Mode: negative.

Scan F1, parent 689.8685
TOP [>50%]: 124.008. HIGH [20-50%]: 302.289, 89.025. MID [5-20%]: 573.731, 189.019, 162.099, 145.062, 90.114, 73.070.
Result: Not annotated. RT 1.2 min. Collision energy 40.

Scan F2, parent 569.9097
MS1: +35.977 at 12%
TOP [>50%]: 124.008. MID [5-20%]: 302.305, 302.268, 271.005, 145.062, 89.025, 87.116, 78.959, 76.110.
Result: No annotation. RT 1.2 min. Collision energy 40.

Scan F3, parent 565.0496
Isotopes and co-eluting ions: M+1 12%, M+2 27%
TOP [>50%]: 124.008, 89.025 [C3H5O3-], 78.959 [O3P-]. HIGH [20-50%]: 565.048 [precursor], 323.029 [C9H12N2O9P-], 302.299. MID [5-20%]: 235.038 [C8H12O6P-], 152.037, 145.063 [C5H9N2O3-], 122.919, 96.970 [H2O4P-], 89.992, 80.962.
Result: Ion formula C15H23N2O17P2-; adduct and structure open. Likely class: Pyrimidine nucleotides. Estimated probability 0.92. RT 1.3 min. Collision energy 40.

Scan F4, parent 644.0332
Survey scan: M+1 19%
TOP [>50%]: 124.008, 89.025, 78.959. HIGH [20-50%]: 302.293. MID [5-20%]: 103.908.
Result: Formula candidates: C22H20N3O16P2- (score 0.17, explains 74%). RT 1.3 min. Collision energy 40.

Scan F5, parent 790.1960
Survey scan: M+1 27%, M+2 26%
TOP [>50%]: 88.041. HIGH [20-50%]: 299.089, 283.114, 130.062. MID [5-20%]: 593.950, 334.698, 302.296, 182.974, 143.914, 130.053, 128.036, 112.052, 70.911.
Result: Not annotated. RT 1.3 min. Collision energy 40.

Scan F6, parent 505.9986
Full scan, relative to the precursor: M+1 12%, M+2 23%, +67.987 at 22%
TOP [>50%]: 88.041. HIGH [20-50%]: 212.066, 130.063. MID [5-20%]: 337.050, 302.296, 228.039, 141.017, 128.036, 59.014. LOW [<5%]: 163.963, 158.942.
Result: No confident match or formula. RT 1.3 min. Collision energy 40.

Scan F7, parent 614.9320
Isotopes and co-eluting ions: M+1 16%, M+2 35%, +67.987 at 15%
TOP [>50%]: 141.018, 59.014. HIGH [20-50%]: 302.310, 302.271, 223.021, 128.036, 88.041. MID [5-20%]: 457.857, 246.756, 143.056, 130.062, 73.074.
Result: Not annotated. RT 1.4 min. Collision energy 40.

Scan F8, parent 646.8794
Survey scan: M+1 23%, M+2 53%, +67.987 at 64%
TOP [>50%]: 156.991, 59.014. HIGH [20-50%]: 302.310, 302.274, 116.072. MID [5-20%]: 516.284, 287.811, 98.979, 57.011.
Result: No confident match or formula. RT 1.4 min. Collision energy 40.

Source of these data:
Acquired on: Thermo Q Exactive HF hybrid Orbitrap
Study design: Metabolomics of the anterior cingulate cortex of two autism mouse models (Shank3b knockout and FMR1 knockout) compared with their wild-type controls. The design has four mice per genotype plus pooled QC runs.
This injection: run type: pooled QC; material: Brain cortex; chromatography: Reversed phase; Thermo Hypersil GOLD aQ (100 x 2.1mm,1.9um)
Data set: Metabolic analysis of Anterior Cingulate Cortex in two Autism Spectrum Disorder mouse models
